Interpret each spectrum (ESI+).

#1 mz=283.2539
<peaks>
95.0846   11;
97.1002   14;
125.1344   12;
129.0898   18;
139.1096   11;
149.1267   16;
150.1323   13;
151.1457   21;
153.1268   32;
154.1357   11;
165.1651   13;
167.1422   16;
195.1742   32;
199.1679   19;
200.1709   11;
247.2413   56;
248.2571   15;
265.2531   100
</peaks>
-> Not annotated. Eluted at 7.7 min.

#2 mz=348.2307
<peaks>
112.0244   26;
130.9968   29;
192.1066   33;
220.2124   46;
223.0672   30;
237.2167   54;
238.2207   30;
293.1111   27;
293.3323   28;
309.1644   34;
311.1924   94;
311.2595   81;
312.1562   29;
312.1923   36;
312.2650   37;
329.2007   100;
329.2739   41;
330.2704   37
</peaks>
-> Not annotated. Eluted at 6.7 min.

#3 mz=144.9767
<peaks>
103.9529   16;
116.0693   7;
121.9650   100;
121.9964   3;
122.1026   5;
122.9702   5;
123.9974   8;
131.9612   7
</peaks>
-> Likely inorganic or metal-containing ion. A better scan would help confirm this. Eluted at 9.8 min.

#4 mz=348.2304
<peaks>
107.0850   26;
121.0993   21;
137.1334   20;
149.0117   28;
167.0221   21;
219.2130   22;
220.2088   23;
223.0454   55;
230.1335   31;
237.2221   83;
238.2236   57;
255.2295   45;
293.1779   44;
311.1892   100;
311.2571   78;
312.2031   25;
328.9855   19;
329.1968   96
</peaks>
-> By mass alone: 137.1334 C10H17+. Eluted at 6.8 min.

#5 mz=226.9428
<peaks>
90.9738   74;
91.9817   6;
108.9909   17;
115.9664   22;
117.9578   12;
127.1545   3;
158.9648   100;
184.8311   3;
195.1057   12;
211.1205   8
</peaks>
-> Likely inorganic or metal-containing ion. A better scan would help confirm this. Eluted at 9.9 min.

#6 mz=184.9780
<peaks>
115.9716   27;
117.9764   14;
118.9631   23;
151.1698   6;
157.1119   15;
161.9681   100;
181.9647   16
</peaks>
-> Likely inorganic or metal-containing ion. A better scan would help confirm this. Eluted at 9.4 min.

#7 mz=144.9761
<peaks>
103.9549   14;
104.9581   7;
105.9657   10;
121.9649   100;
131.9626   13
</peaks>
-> Likely inorganic or metal-containing ion. A better scan would help confirm this. Eluted at 9.7 min.

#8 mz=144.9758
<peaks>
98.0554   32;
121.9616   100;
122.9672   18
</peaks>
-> Likely inorganic or metal-containing ion. Eluted at 9.1 min.

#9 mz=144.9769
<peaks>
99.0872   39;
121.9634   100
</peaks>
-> Likely inorganic or metal-containing ion. A better scan would help confirm this. Eluted at 8.8 min.

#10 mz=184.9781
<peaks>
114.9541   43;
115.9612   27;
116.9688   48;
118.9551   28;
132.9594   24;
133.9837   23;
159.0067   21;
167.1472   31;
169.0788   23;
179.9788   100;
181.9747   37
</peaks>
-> Likely inorganic or metal-containing ion. A better scan would help confirm this. Eluted at 9.5 min.

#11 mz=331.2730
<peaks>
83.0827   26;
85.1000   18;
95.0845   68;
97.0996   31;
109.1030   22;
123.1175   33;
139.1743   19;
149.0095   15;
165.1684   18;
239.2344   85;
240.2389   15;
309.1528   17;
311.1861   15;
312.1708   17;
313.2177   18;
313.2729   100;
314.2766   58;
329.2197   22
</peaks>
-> By mass alone: 123.1175 C9H15+, 109.1030 C8H13+, 97.0996 C7H13+, 85.1000 C6H13+. Eluted at 7.1 min.

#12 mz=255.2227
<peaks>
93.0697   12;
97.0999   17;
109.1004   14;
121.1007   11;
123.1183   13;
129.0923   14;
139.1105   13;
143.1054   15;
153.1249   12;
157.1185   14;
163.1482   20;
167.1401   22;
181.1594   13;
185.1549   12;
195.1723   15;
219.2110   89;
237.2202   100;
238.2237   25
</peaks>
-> Unassigned. Eluted at 7.2 min.

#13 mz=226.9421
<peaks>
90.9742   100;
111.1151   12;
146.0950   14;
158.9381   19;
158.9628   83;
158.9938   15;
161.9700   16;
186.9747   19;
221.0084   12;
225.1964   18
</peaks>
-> Likely inorganic or metal-containing ion. A better scan would help confirm this. Eluted at 9.9 min.

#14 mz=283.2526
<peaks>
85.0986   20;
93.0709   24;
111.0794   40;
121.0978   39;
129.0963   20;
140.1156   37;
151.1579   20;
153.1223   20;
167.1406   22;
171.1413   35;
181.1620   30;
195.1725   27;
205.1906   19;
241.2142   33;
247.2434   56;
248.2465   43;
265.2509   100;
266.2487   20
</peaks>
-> Unknown. Eluted at 7.8 min.

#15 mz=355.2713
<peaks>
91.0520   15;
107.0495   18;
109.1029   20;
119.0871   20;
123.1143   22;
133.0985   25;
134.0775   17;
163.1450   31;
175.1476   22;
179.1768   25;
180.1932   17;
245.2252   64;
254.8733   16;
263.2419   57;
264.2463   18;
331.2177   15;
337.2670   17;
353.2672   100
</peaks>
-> By mass alone: 109.1029 C8H13+. Eluted at 7.1 min.

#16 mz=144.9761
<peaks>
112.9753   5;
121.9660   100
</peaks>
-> Likely inorganic or metal-containing ion. A better scan would help confirm this. Eluted at 8.5 min.

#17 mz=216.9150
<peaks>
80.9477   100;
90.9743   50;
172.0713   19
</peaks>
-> Likely inorganic or metal-containing ion. A better scan would help confirm this. Eluted at 9.8 min.

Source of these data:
Source: Homo sapiens
Instrument: maXis
Sample: clinical group: healthy; material: facial skin swab; method: C18 reverse phase, ESI positive, maXis; extract: ethanol-water 1:1
Title: Shiseido skin samples
Keywords: skin, beauty products
